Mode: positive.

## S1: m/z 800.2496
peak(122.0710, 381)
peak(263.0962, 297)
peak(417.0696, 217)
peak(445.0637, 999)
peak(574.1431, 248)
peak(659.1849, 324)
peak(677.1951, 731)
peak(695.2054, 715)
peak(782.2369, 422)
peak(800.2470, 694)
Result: Neutral losses: H2O to 782.2369. By mass alone: 122.0710 C6H8N3+. Formula: undetermined. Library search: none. tR 2.7 min.

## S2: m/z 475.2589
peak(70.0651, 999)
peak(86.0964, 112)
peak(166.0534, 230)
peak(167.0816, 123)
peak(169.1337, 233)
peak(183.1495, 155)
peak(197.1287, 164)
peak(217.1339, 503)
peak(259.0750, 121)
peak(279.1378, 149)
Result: By mass alone: 169.1337 C9H17N2O+, 167.0816 C8H11N2O2+, 86.0964 C5H12N+, 70.0651 C4H8N+. Possible markers: 70.0651 (proline immonium). Ranked ion formulas (unconfirmed): C21H39N4O6S+, score 0.18. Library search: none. tR 2.7 min.

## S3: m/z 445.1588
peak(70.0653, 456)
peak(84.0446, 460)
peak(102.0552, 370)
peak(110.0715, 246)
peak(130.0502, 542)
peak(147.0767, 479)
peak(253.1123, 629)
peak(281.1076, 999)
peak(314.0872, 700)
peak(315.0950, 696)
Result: Best ion formula, uncertain: C16H26N6O7P+. Another ion of the same compound would help confirm this. tR 2.7 min.
Annotated peaks: 70.0653 = C4H8N+; 84.0446 = C4H6NO+; 102.0552 = C4H8NO2+; 110.0715 = C5H8N3+; 130.0502 = C5H8NO3+; 147.0767 = C5H11N2O3+

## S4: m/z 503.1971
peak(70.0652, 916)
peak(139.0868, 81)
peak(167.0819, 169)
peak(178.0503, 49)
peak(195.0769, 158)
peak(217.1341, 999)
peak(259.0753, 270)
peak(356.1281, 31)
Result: By mass alone: 167.0819 C8H11N2O2+, 139.0868 C7H11N2O+, 70.0652 C4H8N+. Possible markers: 70.0652 (proline immonium). Ranked ion formulas (unconfirmed): C32H27N2O4+, score 0.22. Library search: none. tR 2.7 min.

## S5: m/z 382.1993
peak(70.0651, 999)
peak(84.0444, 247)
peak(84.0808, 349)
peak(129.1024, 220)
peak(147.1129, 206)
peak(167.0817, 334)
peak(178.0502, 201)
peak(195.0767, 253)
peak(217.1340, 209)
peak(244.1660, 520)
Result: By mass alone: 167.0817 C8H11N2O2+, 147.1129 C6H15N2O2+, 129.1024 C6H13N2O+, 84.0808 C5H10N+, 84.0444 C4H6NO+, 70.0651 C4H8N+. Possible markers: 84.0808 (lysine or pipecolate immonium), 84.0444 (glutamate or glutamine fragment), 70.0651 (proline immonium). Formula: undetermined. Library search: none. tR 2.7 min.

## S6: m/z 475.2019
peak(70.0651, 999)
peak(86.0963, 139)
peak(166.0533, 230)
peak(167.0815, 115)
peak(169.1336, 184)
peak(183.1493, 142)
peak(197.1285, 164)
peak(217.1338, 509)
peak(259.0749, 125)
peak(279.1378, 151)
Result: Best ion formula, uncertain: C23H31N4O5S+. tR 2.7 min.
Annotated peaks: 70.0651 = C4H8N+; 86.0963 = C5H12N+; 166.0533 = C5H12NO3S+; 167.0815 = C8H11N2O2+; 169.1336 = C9H17N2O+; 183.1493 = C10H19N2O+; 197.1285 = C10H17N2O2+; 217.1338 = C13H17N2O+

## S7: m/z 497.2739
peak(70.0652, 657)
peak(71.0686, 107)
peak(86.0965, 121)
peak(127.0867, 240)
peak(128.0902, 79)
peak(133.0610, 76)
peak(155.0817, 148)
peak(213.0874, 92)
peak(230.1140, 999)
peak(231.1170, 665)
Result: Tentatively CCC(C)C(NC(=O)C1CCCN1C(=O)CN)C(=O)N1CCCC1C(=O)NC(CC(N)=O)C(=O)O or a related isomer (C22H36N6O7, [M+H]+). tR 2.7 min.
Ranked candidates for C22H36N6O7 [M+H]+: CCC(C)C(NC(=O)C1CCCN1C(=O)CN)C(=O)N1CCCC1C(=O)NC(CC(N)=O)C(=O)O 20%; CC(C)CC(NC(=O)C1CCCN1C(=O)CN)C(=O)N1CCCC1C(=O)NC(CC(N)=O)C(=O)O (in silico) 6%; none of these 74%
Annotated peaks: 70.0652 = C4H8N+; 86.0965 = C5H12N+; 127.0867 = C6H11N2O+; 133.0610 = C4H9N2O3+; 155.0817 = C7H11N2O2+; 230.1140 = C9H16N3O4+; 231.1170 = C18H15+

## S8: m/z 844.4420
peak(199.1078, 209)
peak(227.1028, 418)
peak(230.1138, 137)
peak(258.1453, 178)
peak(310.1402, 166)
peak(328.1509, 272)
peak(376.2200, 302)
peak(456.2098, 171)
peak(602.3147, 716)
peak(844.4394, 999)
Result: Best ion formula, uncertain: C36H62N9O14+. tR 2.7 min.
Annotated peaks: 199.1078 = C9H15N2O3+; 227.1028 = C10H15N2O4+; 230.1138 = C9H16N3O4+; 844.4394 = C36H62N9O14+ (precursor)

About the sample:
Organism or sample type: Escherichia coli
Mass spectrometer: Orbitrap ID-X
Run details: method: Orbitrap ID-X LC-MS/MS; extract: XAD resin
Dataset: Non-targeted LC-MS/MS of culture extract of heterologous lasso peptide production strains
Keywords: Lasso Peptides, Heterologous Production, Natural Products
